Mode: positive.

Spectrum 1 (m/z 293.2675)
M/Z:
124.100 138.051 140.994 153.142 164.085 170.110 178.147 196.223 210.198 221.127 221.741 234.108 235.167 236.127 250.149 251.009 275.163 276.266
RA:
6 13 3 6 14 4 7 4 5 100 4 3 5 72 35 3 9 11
Ion formula C17H33N4+; adduct and structure open. This scan alone may not settle the call. Some main peaks are unassigned, so the spectrum may be mixed. Eluted at 27.8 min.

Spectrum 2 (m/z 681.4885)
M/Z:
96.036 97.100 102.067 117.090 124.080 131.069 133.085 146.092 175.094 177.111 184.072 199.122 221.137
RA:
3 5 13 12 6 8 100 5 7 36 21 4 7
Low-mass fragments fit 133.085 C6H13O3+, 117.090 C6H13O2+. Possible markers: 133.085 (polyethylene glycol unit). No confident formula. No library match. Eluted at 26.6 min.

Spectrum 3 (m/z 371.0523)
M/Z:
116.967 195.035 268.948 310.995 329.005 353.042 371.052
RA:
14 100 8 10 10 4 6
Likely metal adduct ion. Confidence 0.78. Eluted at 26.2 min.

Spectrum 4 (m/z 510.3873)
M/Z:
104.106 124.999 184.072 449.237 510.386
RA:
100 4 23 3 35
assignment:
[C5H14NO+] - [C5H15NO4P+] - [precursor]
Likely the lipid LPC O-18:0 (C26H56NO6P, [M+H]+). Confidence 0.75. Eluted at 27.0 min.

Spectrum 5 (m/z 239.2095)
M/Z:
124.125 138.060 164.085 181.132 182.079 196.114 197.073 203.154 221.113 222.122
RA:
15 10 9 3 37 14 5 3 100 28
Ion formula C14H27N2O+; adduct and structure open. This scan alone may not settle the call. Some main peaks are unassigned, so the spectrum may be mixed. Eluted at 26.6 min.

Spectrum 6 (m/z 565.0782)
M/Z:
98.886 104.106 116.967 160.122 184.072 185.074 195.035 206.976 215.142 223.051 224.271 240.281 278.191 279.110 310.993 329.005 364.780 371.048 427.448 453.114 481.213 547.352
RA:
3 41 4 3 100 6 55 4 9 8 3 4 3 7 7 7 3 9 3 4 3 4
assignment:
- [C5H14NO+] - - [C5H15NO4P+] - - - - [C11H12O3P+] - - - - - - - [C8H21O12P2+ (C8H6N2O4 lost)] - - - -
Tentative composition C16H27N2O16P2+. This scan alone may not settle the call. Confidence 0.71. Eluted at 27.0 min.
Ranked candidates for C16H26N2O16P2 [M+H]+: dTDP-D-glucose, Cc1cn(C2CC(O)C(COP(=O)(O)OP(=O)(O)OC3OC(CO)C(O)C(O)C3O)O2)c(=O)[nH]c1=O, p=24%; TDP-rhamnose, Cc1cn(C2OC(COP(=O)(O)OP(=O)(O)OC3OC(C)C(O)C(O)C3O)C(O)C2O)c(=O)[nH]c1=O, p=3%; none of these, p=73%

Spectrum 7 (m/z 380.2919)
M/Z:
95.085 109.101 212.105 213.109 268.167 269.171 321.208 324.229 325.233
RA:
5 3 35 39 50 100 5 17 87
Ion formula C26H38NO+; adduct and structure open. This scan alone may not settle the call. Some main peaks are unassigned, so the spectrum may be mixed. Eluted at 26.5 min.

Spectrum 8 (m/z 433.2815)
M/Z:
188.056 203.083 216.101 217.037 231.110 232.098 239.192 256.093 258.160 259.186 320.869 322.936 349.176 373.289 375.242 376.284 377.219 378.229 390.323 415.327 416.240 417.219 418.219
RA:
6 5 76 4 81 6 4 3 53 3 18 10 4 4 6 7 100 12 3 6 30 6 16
Ranked ion formulas (unconfirmed): C28H37N2O2+, score 0.54. The first would be C28H36N2O2 as [M+H]+. Under C28H37N2O2+: fragments: 377.219 C24H29N2O2+, 375.242 C25H31N2O+, 231.110 C13H15N2O2+, 216.101 C13H14NO2+, 203.083 C16H11+. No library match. Eluted at 26.7 min.

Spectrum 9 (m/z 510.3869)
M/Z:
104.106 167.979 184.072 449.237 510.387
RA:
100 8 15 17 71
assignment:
[C5H14NO+] - [C5H15NO4P+] - [precursor]
Tentatively the lipid LPC O-18:0 (C26H56NO6P, [M+H]+). Confidence 0.68. Eluted at 25.9 min.

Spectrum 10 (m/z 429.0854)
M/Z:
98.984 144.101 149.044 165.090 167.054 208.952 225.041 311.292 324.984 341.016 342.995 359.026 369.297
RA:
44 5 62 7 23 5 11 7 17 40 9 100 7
Likely siloxane background ion. Confidence 0.95. Eluted at 26.9 min.

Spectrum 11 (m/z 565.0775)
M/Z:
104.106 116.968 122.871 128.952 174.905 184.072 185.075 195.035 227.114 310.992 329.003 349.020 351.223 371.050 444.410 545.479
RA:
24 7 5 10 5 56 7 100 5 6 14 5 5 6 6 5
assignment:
[C5H14NO+] - - - - [C5H15NO4P+] - - [C7H20N2O4P+] [C5H13O11P2+] [C8H13NO9P2+•] - - [C15H16O9P+ (CH11N2O7P lost)] - -
Tentative composition C16H27N2O16P2+. This scan alone may not settle the call. Confidence 0.70. Eluted at 28.1 min.
Ranked candidates for C16H26N2O16P2 [M+H]+: dTDP-D-glucose, Cc1cn(C2CC(O)C(COP(=O)(O)OP(=O)(O)OC3OC(CO)C(O)C(O)C3O)O2)c(=O)[nH]c1=O, p=23%; none of these, p=77%

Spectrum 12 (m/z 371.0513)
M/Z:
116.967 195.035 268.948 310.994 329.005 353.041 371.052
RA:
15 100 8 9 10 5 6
Likely metal adduct ion. Confidence 0.78. Eluted at 27.2 min.

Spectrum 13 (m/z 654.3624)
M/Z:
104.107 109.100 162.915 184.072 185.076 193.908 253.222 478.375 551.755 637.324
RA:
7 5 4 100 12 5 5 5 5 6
Low-mass fragments fit 109.100 C8H13+, 104.107 C5H14NO+. No confident formula. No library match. Eluted at 26.4 min.

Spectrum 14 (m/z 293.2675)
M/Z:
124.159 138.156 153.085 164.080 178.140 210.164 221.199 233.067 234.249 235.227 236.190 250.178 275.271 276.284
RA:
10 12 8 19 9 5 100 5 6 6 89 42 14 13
Ion formula C17H33N4+; adduct and structure open. This scan alone may not settle the call. Some main peaks are unassigned, so the spectrum may be mixed. Eluted at 26.8 min.

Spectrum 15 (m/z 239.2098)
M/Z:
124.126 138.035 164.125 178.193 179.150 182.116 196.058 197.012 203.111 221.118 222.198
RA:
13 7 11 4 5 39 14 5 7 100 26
Ion formula C14H27N2O+; adduct and structure open. This scan alone may not settle the call. Some main peaks are unassigned, so the spectrum may be mixed. Eluted at 27.7 min.

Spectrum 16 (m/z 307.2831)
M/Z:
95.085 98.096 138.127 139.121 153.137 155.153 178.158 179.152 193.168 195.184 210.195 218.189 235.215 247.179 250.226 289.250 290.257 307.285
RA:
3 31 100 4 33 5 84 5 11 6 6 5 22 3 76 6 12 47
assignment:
- [C6H12N+] [C9H16N+ (C9H19N3 lost)] - [C9H17N2+ (C9H18N2 lost)] [C9H19N2+ (C9H16N2 lost)] [C12H20N+ (C6H15N3 lost)] [C11H19N2+ (C7H16N2 lost)] [C12H21N2+ (C6H14N2 lost)] [C12H23N2+ (C6H12N2 lost)] [C12H24N3+ (C6H11N lost)] [C15H24N+ (C3H11N3 lost)] [C15H27N2+ (C3H8N2 lost)] - [C15H28N3+ (C3H7N lost)] - [C18H32N3+ (NH3 lost)] [precursor]
Tentatively CCC1CC(=NN=C2CC(C)(C)NC(C)(C)C2)CC(C)(C)N1 or a related isomer (C18H34N4, [M+H]+). Confidence 0.51. Eluted at 26.5 min.
Ranked candidates for C18H34N4 [M+H]+: CC1(C)CC(=NN=C2CC(C)(C)NC(C)(C)C2)CC(C)(C)N1, p=22%; CCC1CC(=NN=C2CC(C)(C)NC(C)(C)C2)CC(C)(C)N1, p=9%; none of these, p=69%

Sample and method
Source: Mus musculus
Strain: C57BL/6J
Material: lung
Method: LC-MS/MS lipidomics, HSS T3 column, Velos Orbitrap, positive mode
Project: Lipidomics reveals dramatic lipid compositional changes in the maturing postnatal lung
